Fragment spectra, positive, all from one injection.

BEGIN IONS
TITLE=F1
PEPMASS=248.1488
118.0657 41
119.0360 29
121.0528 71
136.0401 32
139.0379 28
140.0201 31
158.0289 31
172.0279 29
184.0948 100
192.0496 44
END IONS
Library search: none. No formula scored well. By mass alone: 118.0657 C8H8N+. It comes off at 65 s. Collision energy 15.

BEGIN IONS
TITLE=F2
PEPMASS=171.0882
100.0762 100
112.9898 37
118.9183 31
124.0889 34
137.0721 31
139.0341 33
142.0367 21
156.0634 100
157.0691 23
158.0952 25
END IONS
Tentative composition C6H11N4O2+. A better scan would help confirm this. Much of the strong signal is not assigned to this ion. It comes off at 78 s. Collision energy 15.

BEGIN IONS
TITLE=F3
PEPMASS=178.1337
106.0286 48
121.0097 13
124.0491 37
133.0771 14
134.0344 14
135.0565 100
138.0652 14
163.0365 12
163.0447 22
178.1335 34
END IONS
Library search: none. No formula scored well. Losses from the precursor: C2H7N to 133.0771. It comes off at 122 s. Collision energy 15.

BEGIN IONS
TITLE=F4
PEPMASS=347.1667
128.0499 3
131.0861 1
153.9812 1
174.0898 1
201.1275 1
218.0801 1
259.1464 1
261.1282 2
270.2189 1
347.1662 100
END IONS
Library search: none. No formula scored well. By mass alone: 131.0861 C10H11+, 128.0499 C9H6N+. It comes off at 140 s. Collision energy 15.

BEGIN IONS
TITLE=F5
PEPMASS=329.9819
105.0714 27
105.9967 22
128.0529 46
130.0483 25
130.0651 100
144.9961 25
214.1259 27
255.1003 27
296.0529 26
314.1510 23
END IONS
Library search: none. No formula scored well. It comes off at 147 s. Collision energy 15.

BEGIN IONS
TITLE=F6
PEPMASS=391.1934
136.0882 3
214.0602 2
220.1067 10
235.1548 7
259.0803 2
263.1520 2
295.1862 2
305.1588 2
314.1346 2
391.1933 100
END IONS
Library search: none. No formula scored well. It comes off at 149 s. Collision energy 15.

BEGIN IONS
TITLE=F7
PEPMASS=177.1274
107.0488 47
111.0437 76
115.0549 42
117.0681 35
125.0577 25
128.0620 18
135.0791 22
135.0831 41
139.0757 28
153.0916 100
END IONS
Tentative composition C12H17O+. Much of the strong signal is not assigned to this ion. It comes off at 206 s. Collision energy 15.

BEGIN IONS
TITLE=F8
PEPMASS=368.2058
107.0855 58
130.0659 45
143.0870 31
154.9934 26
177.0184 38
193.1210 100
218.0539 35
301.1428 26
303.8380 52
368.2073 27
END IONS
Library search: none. No formula scored well. By mass alone: 130.0659 C9H8N+, 107.0855 C8H11+. Possible markers: 130.0659 (indole methylene). It comes off at 222 s. Collision energy 15.

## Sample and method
Instrument: Waters SYNAPT G2-S
